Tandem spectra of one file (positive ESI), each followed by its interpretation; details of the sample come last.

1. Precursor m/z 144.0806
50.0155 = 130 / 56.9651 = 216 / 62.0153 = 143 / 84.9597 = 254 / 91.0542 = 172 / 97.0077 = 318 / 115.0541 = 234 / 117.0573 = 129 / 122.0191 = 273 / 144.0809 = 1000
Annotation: Tentative composition C10H10N+. May be an in-source fragment. Retention 270 s.

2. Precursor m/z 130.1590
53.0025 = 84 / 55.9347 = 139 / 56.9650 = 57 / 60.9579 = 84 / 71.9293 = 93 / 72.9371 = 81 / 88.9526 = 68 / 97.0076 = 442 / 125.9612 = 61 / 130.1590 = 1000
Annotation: Tentative composition C8H20N+. The call may need more than this one scan. Retention 266 s.

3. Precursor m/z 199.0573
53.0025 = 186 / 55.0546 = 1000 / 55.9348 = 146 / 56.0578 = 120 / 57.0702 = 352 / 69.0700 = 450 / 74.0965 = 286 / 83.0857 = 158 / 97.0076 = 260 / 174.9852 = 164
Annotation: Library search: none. No confident formula. Low-mass fragments fit 69.0700 C5H9+, 57.0702 C4H9+, 55.0546 C4H7+. Retention 260 s.

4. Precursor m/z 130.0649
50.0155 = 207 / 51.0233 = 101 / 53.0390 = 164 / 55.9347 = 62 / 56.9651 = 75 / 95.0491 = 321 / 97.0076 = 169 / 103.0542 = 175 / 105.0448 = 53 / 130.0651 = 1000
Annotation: Ion formula C9H8N+; adduct and structure open. Retention 269 s.

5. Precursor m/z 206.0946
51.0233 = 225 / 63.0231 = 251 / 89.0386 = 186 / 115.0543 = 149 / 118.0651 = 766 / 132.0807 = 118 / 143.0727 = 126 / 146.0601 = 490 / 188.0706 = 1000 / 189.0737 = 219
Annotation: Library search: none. No confident formula. Low-mass fragments fit 132.0807 C9H10N+, 118.0651 C8H8N+, 115.0543 C9H7+, 89.0386 C7H5+, 63.0231 C5H3+, 51.0233 C4H3+. Retention 270 s.

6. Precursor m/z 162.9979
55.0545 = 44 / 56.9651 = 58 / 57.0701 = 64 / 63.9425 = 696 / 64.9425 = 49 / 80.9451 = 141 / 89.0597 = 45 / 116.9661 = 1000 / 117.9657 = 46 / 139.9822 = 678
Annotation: Reads as inorganic or metal-containing ion. Confidence 0.80. Retention 260 s.

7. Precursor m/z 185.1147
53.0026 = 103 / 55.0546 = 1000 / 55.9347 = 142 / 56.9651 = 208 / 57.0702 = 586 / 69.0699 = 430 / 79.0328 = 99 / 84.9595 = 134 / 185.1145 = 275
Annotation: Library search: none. Ranked ion formulas (unconfirmed): C8H18NaO3+ (score 0.10, explains 64%). Low-mass fragments fit 57.0702 C4H9+. Retention 264 s.

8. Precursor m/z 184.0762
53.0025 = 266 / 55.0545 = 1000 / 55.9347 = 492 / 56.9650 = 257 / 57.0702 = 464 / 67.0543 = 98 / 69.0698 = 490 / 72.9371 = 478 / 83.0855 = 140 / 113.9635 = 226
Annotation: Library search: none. No confident formula. Retention 256 s.

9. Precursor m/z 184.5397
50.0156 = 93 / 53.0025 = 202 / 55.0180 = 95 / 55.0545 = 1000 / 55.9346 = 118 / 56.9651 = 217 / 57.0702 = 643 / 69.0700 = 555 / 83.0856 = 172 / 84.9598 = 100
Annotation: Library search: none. No confident formula. Retention 263 s.

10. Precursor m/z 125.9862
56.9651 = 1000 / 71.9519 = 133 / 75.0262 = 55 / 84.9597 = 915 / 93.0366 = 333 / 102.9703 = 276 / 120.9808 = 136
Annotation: Reads as inorganic or metal-containing ion. Confidence 0.80. Retention 268 s.

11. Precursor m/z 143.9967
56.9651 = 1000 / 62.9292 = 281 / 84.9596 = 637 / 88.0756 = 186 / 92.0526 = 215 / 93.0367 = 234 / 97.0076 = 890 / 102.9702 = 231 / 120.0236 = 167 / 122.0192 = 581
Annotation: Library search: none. No confident formula. Retention 273 s.

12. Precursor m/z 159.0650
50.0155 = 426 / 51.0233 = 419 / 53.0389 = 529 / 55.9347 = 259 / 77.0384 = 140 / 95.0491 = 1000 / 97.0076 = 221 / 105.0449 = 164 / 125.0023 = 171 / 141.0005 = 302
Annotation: C7H11O4+; most likely C7H10O4 as [M+H]+. No structure assigned. Confidence 0.90. Retention 260 s.
Assigned peaks: m/z 95.0491 C6H7O+; m/z 77.0384 C6H5+; m/z 53.0389 C4H5+; m/z 51.0233 C4H3+; m/z 50.0155 C4H2+•

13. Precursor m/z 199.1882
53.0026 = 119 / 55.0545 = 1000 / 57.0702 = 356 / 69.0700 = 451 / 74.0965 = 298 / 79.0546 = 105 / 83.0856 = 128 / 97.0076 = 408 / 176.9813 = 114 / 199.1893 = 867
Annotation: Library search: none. No confident formula. Low-mass fragments fit 74.0965 C4H12N+. Retention 262 s.

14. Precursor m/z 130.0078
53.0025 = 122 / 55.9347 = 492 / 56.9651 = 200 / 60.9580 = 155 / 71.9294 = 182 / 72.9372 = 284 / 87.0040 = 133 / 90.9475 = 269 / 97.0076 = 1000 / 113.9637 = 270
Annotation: Reads as inorganic or metal-containing ion. Confidence 0.80. Retention 265 s.

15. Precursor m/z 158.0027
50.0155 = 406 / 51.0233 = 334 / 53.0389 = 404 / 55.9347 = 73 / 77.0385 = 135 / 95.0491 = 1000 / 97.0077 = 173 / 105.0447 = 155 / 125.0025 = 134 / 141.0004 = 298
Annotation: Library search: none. No confident formula. Low-mass fragments fit 53.0389 C4H5+, 51.0233 C4H3+. Retention 271 s.

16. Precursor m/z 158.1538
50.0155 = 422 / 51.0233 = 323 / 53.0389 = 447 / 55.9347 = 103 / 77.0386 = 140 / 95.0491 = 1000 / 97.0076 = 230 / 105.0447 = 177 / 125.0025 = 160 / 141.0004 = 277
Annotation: Tentative composition C9H20NO+. The call may need more than this one scan. Much of the strong signal is not assigned to this ion. Retention 263 s.

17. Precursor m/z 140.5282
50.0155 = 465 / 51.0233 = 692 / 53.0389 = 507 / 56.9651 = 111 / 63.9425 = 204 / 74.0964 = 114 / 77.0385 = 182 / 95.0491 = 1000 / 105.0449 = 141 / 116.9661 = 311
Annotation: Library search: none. No confident formula. Retention 263 s.

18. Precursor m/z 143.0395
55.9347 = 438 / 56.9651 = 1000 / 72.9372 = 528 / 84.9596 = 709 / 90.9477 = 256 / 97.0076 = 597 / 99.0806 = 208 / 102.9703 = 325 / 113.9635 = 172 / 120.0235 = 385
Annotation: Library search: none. No confident formula. Retention 265 s.

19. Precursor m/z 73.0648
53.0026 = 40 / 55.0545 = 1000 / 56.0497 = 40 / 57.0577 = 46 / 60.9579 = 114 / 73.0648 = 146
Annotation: C4H9O+; most likely C4H8O as [M+H]+. No structure assigned. Confidence 0.95. Retention 259 s.
Chance of each structure for C4H8O [M+H]+: Tetrahydrofuran, C1CCOC1 (34%); Butanone, CCC(C)=O (8%); 2-methylpropanal, CC(C)C=O (6%); Cyclobutanol, OC1CCC1 (3%); not listed (49%)
Assigned peaks: m/z 73.0648 precursor; m/z 55.0545 C4H7+

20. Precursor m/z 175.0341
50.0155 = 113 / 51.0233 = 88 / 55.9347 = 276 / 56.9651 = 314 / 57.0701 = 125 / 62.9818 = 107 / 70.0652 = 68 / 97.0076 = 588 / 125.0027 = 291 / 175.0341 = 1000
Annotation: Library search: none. No confident formula. Retention 272 s.

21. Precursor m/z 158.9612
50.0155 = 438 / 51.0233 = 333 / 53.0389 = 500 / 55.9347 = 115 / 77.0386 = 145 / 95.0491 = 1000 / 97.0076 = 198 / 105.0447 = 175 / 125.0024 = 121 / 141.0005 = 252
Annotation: Reads as iron adduct ion (FeC3H5NO3+). This scan alone may not settle the call. Confidence 0.95. Retention 273 s.

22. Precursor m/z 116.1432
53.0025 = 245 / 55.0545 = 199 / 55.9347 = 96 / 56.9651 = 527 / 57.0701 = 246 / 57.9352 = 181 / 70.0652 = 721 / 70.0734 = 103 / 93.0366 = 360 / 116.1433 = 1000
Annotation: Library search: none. No confident formula. Mass differences fit C3H9N to 57.0701. Low-mass fragments fit 57.0701 C4H9+. Retention 272 s.

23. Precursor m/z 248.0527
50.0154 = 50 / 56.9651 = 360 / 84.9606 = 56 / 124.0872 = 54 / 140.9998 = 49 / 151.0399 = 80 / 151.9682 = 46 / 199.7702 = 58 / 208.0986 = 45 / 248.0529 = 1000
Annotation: Ion formula C10H11NNaO5+; adduct and structure open. This ion alone may not settle the call. Retention 267 s.

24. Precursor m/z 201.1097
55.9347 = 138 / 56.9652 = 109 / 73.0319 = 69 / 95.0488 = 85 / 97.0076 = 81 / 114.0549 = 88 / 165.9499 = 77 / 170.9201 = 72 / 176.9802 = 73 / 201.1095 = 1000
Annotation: Reads as inorganic or metal-containing ion. This scan alone may not settle the call. Confidence 0.78. Retention 263 s.

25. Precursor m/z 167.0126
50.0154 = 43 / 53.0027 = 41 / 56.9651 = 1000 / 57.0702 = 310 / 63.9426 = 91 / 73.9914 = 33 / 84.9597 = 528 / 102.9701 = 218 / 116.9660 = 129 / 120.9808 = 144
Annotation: Reads as inorganic or metal-containing ion. Confidence 0.80. Retention 266 s.

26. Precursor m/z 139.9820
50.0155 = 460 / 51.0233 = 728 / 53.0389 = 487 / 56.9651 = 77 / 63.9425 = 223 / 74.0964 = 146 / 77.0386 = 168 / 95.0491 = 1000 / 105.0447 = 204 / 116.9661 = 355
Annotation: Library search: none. No confident formula. Retention 273 s.

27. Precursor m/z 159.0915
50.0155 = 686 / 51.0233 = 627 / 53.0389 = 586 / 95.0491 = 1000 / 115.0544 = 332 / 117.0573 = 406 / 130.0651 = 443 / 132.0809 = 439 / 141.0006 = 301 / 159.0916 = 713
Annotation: Ion formula C10H11N2+; adduct and structure open. This ion alone may not settle the call. Confidence 0.97. Retention 269 s.
Assigned peaks: m/z 159.0916 precursor; m/z 132.0809 C9H10N+; m/z 130.0651 C9H8N+; m/z 117.0573 C8H7N+•; m/z 115.0544 C9H7+; m/z 53.0389 C4H5+; m/z 51.0233 C4H3+; m/z 50.0155 C4H2+•

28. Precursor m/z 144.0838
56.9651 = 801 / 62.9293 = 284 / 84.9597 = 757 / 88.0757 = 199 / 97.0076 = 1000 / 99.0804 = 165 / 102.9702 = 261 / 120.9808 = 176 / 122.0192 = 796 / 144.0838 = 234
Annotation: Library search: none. No confident formula. Retention 258 s.

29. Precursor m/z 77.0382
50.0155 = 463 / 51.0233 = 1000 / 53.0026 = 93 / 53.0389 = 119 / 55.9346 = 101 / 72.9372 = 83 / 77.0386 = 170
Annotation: [M+H-H2O]+ of C6H6O; best candidate, uncertain: Phenol, Oc1ccccc1. Confidence 0.68. Retention 271 s.
Chance of each structure for C6H6O [M+H-H2O]+: Phenol, Oc1ccccc1 (68%); not listed (32%)
Assigned peaks: m/z 77.0386 precursor; m/z 51.0233 C4H3+; m/z 50.0155 C4H2+•

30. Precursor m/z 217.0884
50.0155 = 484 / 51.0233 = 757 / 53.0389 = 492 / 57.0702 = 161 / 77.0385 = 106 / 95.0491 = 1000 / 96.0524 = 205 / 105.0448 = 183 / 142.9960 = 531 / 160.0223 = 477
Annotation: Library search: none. No confident formula. Low-mass fragments fit 95.0491 C6H7O+, 57.0702 C4H9+, 53.0389 C4H5+, 51.0233 C4H3+. Retention 273 s.

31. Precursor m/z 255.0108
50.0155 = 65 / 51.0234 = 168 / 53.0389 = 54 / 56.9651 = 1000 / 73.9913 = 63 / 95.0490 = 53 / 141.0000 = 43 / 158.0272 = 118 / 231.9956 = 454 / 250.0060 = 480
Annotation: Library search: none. No confident formula. Low-mass fragments fit 53.0389 C4H5+, 51.0234 C4H3+. Retention 262 s.

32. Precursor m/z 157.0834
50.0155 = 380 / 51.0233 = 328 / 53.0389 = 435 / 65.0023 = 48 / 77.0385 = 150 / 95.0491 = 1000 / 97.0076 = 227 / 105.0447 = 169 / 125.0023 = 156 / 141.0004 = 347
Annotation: Tentative composition C6H14NaO3+. The call may need more than this one scan. Retention 272 s.

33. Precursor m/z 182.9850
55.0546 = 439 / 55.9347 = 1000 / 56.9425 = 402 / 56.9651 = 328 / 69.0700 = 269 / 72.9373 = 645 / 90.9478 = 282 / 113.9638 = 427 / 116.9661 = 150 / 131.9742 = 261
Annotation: Reads as inorganic or metal-containing ion. Confidence 0.80. Retention 262 s.

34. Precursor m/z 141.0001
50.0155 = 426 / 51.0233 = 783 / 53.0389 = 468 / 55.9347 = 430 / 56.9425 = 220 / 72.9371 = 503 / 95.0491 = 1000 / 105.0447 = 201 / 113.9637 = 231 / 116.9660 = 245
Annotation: Ion formula C6H5O2S+; adduct and structure open. May be an in-source fragment. Much of the strong signal is not assigned to this ion. Retention 266 s.

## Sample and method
Source: Homo sapiens
Acquired on: Q Exactive
Clinical group: first episode psychosis
Material: plasma
Title: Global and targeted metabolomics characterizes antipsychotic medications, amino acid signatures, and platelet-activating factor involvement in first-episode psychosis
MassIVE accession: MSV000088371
